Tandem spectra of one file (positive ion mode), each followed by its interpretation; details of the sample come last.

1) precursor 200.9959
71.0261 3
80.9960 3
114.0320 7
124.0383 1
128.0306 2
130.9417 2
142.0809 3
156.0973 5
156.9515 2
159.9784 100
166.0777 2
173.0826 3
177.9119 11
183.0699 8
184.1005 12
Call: Likely inorganic or metal-containing ion. This scan alone may not settle the call. Estimated probability 0.78. Eluted at 108 s.

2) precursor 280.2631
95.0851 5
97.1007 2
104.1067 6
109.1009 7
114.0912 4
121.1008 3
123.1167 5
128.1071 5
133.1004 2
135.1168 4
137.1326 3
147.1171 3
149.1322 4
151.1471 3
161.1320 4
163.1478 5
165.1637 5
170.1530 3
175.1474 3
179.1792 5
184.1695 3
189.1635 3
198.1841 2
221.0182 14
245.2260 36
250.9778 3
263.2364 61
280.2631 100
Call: Ion formula probably C18H34NO+. Estimated probability 0.84. Eluted at 213 s.
Annotated peaks: 280.2631 = C18H34NO+ (precursor); 263.2364 = C18H31O+ (loss of NH3); 245.2260 = C18H29+ (loss of H2O + NH3); 198.1841 = C12H24NO+ (loss of C6H10); 184.1695 = C11H22NO+ (loss of C7H12); 179.1792 = C13H23+ (loss of C5H11NO); 170.1530 = C10H20NO+ (loss of C8H14); 165.1637 = C12H21+ (loss of C6H13NO); 163.1478 = C12H19+ (loss of C6H15NO); 151.1471 = C11H19+ (loss of C7H15NO); 149.1322 = C11H17+ (loss of C7H17NO); 147.1171 = C11H15+ (loss of C7H19NO); 137.1326 = C10H17+ (loss of C8H17NO); 135.1168 = C10H15+ (loss of C8H19NO); 133.1004 = C10H13+ (loss of C8H21NO); 128.1071 = C7H14NO+ (loss of C11H20); 123.1167 = C9H15+ (loss of C9H19NO); 121.1008 = C9H13+ (loss of C9H21NO); 114.0912 = C6H12NO+ (loss of C12H22); 109.1009 = C8H13+ (loss of C10H21NO); 104.1067 = C5H14NO+ (loss of C13H20); 95.0851 = C7H11+ (loss of C11H23NO)

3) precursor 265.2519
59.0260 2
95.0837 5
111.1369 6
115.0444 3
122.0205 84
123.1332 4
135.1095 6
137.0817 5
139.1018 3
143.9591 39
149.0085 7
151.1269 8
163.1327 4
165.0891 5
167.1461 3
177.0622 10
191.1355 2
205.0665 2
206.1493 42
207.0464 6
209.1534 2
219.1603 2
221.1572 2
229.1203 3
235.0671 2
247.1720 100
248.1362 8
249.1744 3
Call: Ion formula probably C18H33O+. This scan alone may not settle the call. Some main peaks are unassigned, so the spectrum may be mixed. Eluted at 225 s.

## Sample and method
Source: Homo sapiens
Instrument: LTQ Orbitrap Velos
Treatment: MERS-CoV delta4b mutant infection
Method: lipidomics, positive mode
Time: 3 hours
Material: Calu-3 2B4 cells
Project: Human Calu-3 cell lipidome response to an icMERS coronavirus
